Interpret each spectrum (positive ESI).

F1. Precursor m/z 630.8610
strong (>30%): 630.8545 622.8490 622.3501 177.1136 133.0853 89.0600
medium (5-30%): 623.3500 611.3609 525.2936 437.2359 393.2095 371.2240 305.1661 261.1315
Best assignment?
Fragments with one fitting formula: 89.0600 C4H9O2+. Often a marker: 89.0600 (polyethylene glycol unit); isomers are possible. No confident formula. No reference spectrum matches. tR 203 s.

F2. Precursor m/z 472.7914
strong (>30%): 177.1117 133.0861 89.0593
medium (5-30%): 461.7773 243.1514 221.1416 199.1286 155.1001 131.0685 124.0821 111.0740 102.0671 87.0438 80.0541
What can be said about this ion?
Fragments with one fitting formula: 133.0861 C6H13O3+, 89.0593 C4H9O2+, 87.0438 C4H7O2+. Often a marker: 133.0861 (polyethylene glycol unit), 89.0593 (polyethylene glycol unit); isomers are possible. No confident formula. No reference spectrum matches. tR 203 s.

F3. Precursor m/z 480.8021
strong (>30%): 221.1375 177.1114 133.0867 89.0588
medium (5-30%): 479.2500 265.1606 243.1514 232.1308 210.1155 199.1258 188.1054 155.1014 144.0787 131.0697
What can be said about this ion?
Fragments with one fitting formula: 89.0588 C4H9O2+. Often a marker: 89.0588 (polyethylene glycol unit); isomers are possible. No confident formula. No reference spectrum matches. tR 204 s.

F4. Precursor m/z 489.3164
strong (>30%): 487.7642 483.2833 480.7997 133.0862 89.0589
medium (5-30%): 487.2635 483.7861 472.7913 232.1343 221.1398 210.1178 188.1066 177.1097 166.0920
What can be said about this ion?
Fragments with one fitting formula: 133.0862 C6H13O3+, 89.0589 C4H9O2+. Often a marker: 133.0862 (polyethylene glycol unit), 89.0589 (polyethylene glycol unit); isomers are possible. No confident formula. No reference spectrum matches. tR 204 s.

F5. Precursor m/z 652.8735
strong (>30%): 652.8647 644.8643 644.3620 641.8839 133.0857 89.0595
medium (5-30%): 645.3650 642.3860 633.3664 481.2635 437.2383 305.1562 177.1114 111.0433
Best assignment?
Fragments with one fitting formula: 89.0595 C4H9O2+. Often a marker: 89.0595 (polyethylene glycol unit); isomers are possible. No confident formula. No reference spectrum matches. tR 205 s.

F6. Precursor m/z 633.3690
strong (>30%): 630.3311 622.8433 177.1081 133.0855 [C6H13O3+] 89.0601 [C4H9O2+]
medium (5-30%): 631.3636 630.8349 623.3516 622.3523 481.2647 331.1730 [C16H27O7+] 288.1486 [C21H20O+•] 283.1758 [C12H27O7+] 113.0599 [C6H9O2+]
Best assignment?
[M+H]+ of C28H56O15, probably COC(=O)CCOCCOCCOCCOCCOCCOCCOCCOCCOCCOCCOCCOCCO. Estimated probability 0.71. tR 205 s.
Possible structures for C28H56O15 [M+H]+ (probability): 0.71 COC(=O)CCOCCOCCOCCOCCOCCOCCOCCOCCOCCOCCOCCOCCO; 0.29 not listed

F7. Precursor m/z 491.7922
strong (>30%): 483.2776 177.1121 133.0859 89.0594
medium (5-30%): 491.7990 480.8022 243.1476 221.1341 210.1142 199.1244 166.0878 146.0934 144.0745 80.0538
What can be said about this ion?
Fragments with one fitting formula: 133.0859 C6H13O3+, 89.0594 C4H9O2+. Often a marker: 133.0859 (polyethylene glycol unit), 89.0594 (polyethylene glycol unit); isomers are possible. No confident formula. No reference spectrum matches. tR 205 s.

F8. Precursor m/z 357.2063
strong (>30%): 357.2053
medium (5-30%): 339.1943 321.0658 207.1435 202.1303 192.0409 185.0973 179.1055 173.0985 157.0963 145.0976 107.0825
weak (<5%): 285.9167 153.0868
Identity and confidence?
Best ion formula, uncertain: C22H29O4+. tR 205 s.

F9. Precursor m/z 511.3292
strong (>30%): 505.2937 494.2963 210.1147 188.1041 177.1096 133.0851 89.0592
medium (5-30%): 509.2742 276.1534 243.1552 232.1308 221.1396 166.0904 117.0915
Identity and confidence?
Best ion formula, uncertain: C28H47O8+. A better scan would help confirm this. Some main peaks are unassigned, so the spectrum may be mixed. tR 206 s.

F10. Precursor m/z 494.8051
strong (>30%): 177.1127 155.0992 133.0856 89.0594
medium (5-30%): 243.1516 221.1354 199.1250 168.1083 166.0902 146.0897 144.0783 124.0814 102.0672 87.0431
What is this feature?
Fragments with one fitting formula: 89.0594 C4H9O2+, 87.0431 C4H7O2+. Often a marker: 89.0594 (polyethylene glycol unit); isomers are possible. No confident formula. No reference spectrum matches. tR 206 s.

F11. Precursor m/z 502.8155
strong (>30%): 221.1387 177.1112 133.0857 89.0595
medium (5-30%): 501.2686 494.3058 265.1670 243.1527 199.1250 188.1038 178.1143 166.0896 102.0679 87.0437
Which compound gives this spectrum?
Fragments with one fitting formula: 89.0595 C4H9O2+, 87.0437 C4H7O2+. Often a marker: 89.0595 (polyethylene glycol unit); isomers are possible. No confident formula. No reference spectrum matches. tR 207 s.

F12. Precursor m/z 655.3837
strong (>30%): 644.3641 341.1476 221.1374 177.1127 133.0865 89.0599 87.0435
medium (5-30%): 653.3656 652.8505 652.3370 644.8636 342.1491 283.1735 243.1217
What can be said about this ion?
Fragments with one fitting formula: 133.0865 C6H13O3+, 89.0599 C4H9O2+, 87.0435 C4H7O2+. Often a marker: 133.0865 (polyethylene glycol unit), 89.0599 (polyethylene glycol unit); isomers are possible. No confident formula. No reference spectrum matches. tR 207 s.

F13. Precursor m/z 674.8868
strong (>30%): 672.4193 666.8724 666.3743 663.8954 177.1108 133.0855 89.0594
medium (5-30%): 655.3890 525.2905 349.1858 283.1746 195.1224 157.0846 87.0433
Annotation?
Fragments with one fitting formula: 89.0594 C4H9O2+, 87.0433 C4H7O2+. Often a marker: 89.0594 (polyethylene glycol unit); isomers are possible. No confident formula. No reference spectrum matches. tR 207 s.

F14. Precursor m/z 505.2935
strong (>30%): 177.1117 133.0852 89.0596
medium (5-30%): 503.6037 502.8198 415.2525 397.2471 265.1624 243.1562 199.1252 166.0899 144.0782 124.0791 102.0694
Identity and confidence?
Fragments with one fitting formula: 89.0596 C4H9O2+. Often a marker: 89.0596 (polyethylene glycol unit); isomers are possible. No confident formula. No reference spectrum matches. tR 208 s.

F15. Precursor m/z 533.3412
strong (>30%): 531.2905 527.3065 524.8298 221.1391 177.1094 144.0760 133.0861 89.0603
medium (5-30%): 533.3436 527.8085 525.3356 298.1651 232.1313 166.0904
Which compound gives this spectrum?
Fragments with one fitting formula: 144.0760 C5H10N3O2+, 133.0861 C6H13O3+, 89.0603 C4H9O2+. Often a marker: 133.0861 (polyethylene glycol unit), 89.0603 (polyethylene glycol unit); isomers are possible. No confident formula. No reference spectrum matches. tR 208 s.

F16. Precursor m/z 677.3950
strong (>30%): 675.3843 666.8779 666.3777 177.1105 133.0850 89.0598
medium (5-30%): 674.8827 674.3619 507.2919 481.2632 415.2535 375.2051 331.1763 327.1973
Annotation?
Best ion formula, uncertain: C30H61O16+. A better scan would help confirm this. tR 209 s.

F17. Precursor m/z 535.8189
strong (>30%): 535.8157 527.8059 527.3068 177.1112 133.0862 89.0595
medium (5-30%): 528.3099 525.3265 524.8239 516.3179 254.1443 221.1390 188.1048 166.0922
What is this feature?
Fragments with one fitting formula: 133.0862 C6H13O3+, 89.0595 C4H9O2+. Often a marker: 133.0862 (polyethylene glycol unit), 89.0595 (polyethylene glycol unit); isomers are possible. No confident formula. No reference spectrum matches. tR 209 s.

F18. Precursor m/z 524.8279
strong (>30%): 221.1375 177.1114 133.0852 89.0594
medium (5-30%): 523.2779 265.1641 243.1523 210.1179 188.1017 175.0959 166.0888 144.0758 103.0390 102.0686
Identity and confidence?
Fragments with one fitting formula: 144.0758 C5H10N3O2+, 103.0390 C4H7O3+, 89.0594 C4H9O2+. Often a marker: 89.0594 (polyethylene glycol unit); isomers are possible. No confident formula. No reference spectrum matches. tR 209 s.

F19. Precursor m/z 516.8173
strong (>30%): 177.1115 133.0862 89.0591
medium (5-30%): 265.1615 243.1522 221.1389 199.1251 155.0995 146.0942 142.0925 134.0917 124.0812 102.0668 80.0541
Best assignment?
Fragments with one fitting formula: 133.0862 C6H13O3+, 89.0591 C4H9O2+. Often a marker: 133.0862 (polyethylene glycol unit), 89.0591 (polyethylene glycol unit); isomers are possible. No confident formula. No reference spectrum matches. tR 209 s.

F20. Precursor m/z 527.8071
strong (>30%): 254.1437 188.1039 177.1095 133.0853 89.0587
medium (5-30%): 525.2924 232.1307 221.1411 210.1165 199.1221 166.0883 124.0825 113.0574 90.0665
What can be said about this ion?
Fragments with one fitting formula: 89.0587 C4H9O2+. Often a marker: 89.0587 (polyethylene glycol unit); isomers are possible. No confident formula. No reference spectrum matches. tR 209 s.

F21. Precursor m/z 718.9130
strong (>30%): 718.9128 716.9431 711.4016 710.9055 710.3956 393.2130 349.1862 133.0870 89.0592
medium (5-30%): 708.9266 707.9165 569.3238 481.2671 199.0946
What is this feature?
Fragments with one fitting formula: 89.0592 C4H9O2+. Often a marker: 89.0592 (polyethylene glycol unit); isomers are possible. No confident formula. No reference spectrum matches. tR 210 s.

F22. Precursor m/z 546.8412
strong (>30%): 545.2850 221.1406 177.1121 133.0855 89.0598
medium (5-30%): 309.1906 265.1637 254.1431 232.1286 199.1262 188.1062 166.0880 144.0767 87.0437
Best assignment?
Fragments with one fitting formula: 89.0598 C4H9O2+, 87.0437 C4H7O2+. Often a marker: 89.0598 (polyethylene glycol unit); isomers are possible. No confident formula. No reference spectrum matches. tR 211 s.

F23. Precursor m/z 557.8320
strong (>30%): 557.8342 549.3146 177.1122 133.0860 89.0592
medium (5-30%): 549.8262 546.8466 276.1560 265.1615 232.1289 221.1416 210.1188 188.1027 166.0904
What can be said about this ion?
Fragments with one fitting formula: 133.0860 C6H13O3+, 89.0592 C4H9O2+. Often a marker: 133.0860 (polyethylene glycol unit), 89.0592 (polyethylene glycol unit); isomers are possible. No confident formula. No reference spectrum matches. tR 211 s.

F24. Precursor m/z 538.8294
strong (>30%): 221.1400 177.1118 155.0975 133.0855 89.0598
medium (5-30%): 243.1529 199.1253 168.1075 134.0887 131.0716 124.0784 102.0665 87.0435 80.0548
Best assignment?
Fragments with one fitting formula: 89.0598 C4H9O2+, 87.0435 C4H7O2+. Often a marker: 89.0598 (polyethylene glycol unit); isomers are possible. No confident formula. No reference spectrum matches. tR 211 s.

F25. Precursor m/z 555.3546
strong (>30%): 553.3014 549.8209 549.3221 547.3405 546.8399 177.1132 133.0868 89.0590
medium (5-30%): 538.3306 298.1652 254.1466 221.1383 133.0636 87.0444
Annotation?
Best ion formula, uncertain: C30H51O9+. A better scan would help confirm this. Some main peaks are unassigned, so the spectrum may be mixed. tR 211 s.

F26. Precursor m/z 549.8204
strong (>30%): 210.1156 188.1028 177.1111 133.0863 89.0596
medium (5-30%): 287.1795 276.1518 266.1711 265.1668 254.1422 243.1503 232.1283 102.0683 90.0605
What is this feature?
Fragments with one fitting formula: 133.0863 C6H13O3+, 89.0596 C4H9O2+. Often a marker: 133.0863 (polyethylene glycol unit), 89.0596 (polyethylene glycol unit); isomers are possible. No confident formula. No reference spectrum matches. tR 211 s.

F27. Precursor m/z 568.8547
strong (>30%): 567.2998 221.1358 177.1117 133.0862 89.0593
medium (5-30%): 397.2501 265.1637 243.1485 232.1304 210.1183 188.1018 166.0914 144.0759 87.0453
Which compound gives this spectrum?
Fragments with one fitting formula: 144.0759 C5H10N3O2+, 133.0862 C6H13O3+, 89.0593 C4H9O2+. Often a marker: 133.0862 (polyethylene glycol unit), 89.0593 (polyethylene glycol unit); isomers are possible. No confident formula. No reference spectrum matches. tR 213 s.

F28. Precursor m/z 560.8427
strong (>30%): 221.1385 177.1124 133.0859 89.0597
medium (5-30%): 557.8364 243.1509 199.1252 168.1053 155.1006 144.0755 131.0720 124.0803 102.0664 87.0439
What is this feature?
Fragments with one fitting formula: 144.0755 C5H10N3O2+, 133.0859 C6H13O3+, 89.0597 C4H9O2+, 87.0439 C4H7O2+. Often a marker: 133.0859 (polyethylene glycol unit), 89.0597 (polyethylene glycol unit); isomers are possible. No confident formula. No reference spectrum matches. tR 213 s.

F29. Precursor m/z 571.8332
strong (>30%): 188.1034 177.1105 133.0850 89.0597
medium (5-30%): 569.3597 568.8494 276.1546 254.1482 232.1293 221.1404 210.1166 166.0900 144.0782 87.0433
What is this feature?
Fragments with one fitting formula: 89.0597 C4H9O2+, 87.0433 C4H7O2+. Often a marker: 89.0597 (polyethylene glycol unit); isomers are possible. No confident formula. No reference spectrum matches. tR 213 s.

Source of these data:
Sample origin: Homo sapiens
Acquired on: maXis
Study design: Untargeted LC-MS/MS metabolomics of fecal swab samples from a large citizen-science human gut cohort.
Clinical group: unhealthy (not otherwise specified)
Material: feces
Extract: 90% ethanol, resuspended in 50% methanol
Title: AmericanGut3K dataset
